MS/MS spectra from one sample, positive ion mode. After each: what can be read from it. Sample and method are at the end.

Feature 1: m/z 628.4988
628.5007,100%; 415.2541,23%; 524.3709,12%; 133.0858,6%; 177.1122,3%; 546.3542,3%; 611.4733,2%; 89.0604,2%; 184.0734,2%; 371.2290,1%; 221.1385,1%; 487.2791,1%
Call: Ion C32H70NO10+, likely [M+NH4]+ of C32H66O10; structure open. Eluted at 2.3 min.
Chance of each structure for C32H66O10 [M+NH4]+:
- CCCCCCCCCCCCCCOCCOCCOCCOCCOCCOCCOCCOCCOCCO (44%)
- CCCCCCCCCCCCC(C)OCCOCCOCCOCCOCCOCCOCCOCCOCCO (in silico) (3%)
- something else (53%)
Peaks:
- 628.5007: C32H70NO10+ (precursor)
- 611.4733: C32H67O10+
- 415.2541: C18H39O10+
- 371.2290: C16H35O9+
- 221.1385: C10H21O5+
- 177.1122: C8H17O4+
- 133.0858: C6H13O3+
- 89.0604: C4H9O2+

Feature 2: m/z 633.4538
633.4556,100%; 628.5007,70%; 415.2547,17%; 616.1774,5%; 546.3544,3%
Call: Best ion formula, uncertain: C32H66NaO10+. This ion alone may not settle the call. Eluted at 2.3 min.

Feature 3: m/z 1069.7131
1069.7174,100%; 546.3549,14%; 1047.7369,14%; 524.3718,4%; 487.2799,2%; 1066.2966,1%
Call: Best ion formula, uncertain: C52H108N2NaO14P2+. Eluted at 2.3 min.

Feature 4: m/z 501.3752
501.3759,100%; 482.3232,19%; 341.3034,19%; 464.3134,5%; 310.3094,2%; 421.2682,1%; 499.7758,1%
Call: Best ion formula, uncertain: C26H54NaO7+. A better scan would help confirm this. Eluted at 2.5 min.

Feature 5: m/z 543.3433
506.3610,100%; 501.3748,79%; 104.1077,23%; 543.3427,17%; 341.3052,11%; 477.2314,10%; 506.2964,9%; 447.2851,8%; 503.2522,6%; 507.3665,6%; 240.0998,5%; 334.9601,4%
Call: Best ion formula, uncertain: C27H53NaO7P+. This ion alone may not settle the call. Some main peaks are unassigned, so the spectrum may be mixed. Eluted at 2.5 min.

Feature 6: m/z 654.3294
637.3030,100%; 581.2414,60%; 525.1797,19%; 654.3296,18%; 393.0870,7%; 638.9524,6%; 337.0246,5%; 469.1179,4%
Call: Tentatively CC(C)(C)c1ccc(OP2(=O)OCC3(CO2)COP(=O)(Oc2ccc(C(C)(C)C)cc2C(C)(C)C)OC3)c(C(C)(C)C)c1 (C33H50O8P2, [M+NH4]+). Eluted at 2.6 min.
Chance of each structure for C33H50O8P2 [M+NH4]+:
- CC(C)(C)c1ccc(OP2(=O)OCC3(CO2)COP(=O)(Oc2ccc(C(C)(C)C)cc2C(C)(C)C)OC3)c(C(C)(C)C)c1 (63%)
- something else (37%)
Peaks:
- 654.3296: C33H54NO8P2+ (precursor)
- 637.3030: C33H51O8P2+
- 581.2414: C29H43O8P2+
- 525.1797: C25H35O8P2+
- 469.1179: C21H27O8P2+
- 393.0870: C15H23O8P2+

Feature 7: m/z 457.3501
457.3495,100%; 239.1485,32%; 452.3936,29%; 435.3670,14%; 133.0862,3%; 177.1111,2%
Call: Ion C24H50NaO6+, likely [M+Na]+ of C24H50O6; structure open. Eluted at 2.6 min.

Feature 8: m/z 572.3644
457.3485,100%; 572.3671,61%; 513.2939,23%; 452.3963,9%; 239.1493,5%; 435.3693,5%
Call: Ion formula C28H56NNaO7P+; adduct and structure open. Eluted at 2.6 min.

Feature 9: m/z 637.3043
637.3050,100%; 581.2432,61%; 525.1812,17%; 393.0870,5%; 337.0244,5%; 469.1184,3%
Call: Best ion formula, uncertain: C33H51O8P2+. This ion alone may not settle the call. Eluted at 2.6 min.
Peaks:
- 637.3050: C33H51O8P2+ (precursor)
- 581.2432: C29H43O8P2+
- 525.1812: C25H35O8P2+
- 469.1184: C21H27O8P2+
- 393.0870: C15H23O8P2+

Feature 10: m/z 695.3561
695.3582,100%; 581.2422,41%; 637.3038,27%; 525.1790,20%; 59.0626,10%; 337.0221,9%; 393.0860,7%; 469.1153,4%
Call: Best ion formula, uncertain: C35H57N2O8P2+. This ion alone may not settle the call. Eluted at 2.6 min.
Peaks:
- 695.3582: C35H57N2O8P2+ (precursor)
- 637.3038: C33H51O8P2+
- 581.2422: C29H43O8P2+
- 525.1790: C25H35O8P2+
- 469.1153: C21H27O8P2+

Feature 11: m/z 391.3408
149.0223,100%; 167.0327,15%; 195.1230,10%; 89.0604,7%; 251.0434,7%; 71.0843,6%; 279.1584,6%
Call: Best ion formula, uncertain: C22H47O5+. A better scan would help confirm this. Eluted at 2.6 min.

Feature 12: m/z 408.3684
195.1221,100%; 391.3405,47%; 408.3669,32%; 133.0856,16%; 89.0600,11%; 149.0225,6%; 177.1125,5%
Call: [M+NH4]+ of C22H46O5; a weak lead is 2-[2-[2-(2-tetradecoxyethoxy)ethoxy]ethoxy]ethanol, CCCCCCCCCCCCCCOCCOCCOCCOCCO or something close to it. Class: Organooxygen compounds. Eluted at 2.6 min.
Chance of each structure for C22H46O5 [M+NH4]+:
- 2-[2-[2-(2-tetradecoxyethoxy)ethoxy]ethoxy]ethanol, CCCCCCCCCCCCCCOCCOCCOCCOCCO (51%)
- something else (49%)
Peaks:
- 408.3669: C22H50NO5+ (precursor)
- 391.3405: C22H47O5+
- 195.1221: C8H19O5+

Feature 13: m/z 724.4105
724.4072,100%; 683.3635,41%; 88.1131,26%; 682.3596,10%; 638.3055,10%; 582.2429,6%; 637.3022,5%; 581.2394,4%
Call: Losses from the precursor: C3H6 to 682.3596. Low-mass fragments fit 88.1131 C5H14N+. No formula scored well. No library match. Eluted at 2.7 min.

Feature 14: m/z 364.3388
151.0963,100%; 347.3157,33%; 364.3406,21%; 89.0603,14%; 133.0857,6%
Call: [M+NH4]+ of C20H42O4; probably 2-[2-(2-tetradecoxyethoxy)ethoxy]ethanol, CCCCCCCCCCCCCCOCCOCCOCCO or a near isomer. Eluted at 2.8 min.
Chance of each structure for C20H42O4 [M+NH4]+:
- 2-[2-(2-tetradecoxyethoxy)ethoxy]ethanol, CCCCCCCCCCCCCCOCCOCCOCCO (72%)
- something else (28%)
Peaks:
- 364.3406: C20H46NO4+ (precursor)
- 347.3157: C20H43O4+
- 151.0963: C6H15O4+

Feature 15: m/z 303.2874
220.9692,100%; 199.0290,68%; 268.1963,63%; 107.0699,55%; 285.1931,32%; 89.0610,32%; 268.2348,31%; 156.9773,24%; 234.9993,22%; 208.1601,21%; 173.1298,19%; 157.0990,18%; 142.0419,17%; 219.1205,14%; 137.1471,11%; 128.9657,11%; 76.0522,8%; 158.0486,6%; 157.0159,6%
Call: Low-mass fragments fit 107.0699 C4H11O3+, 89.0610 C4H9O2+. Possible markers: 89.0610 (polyethylene glycol unit). No formula scored well. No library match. Eluted at 2.8 min.

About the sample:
Organism: Mus musculus
Sample metadata: time: 10 months; treatment: maternal Mediterranean diet plus BPA; material: plasma
Data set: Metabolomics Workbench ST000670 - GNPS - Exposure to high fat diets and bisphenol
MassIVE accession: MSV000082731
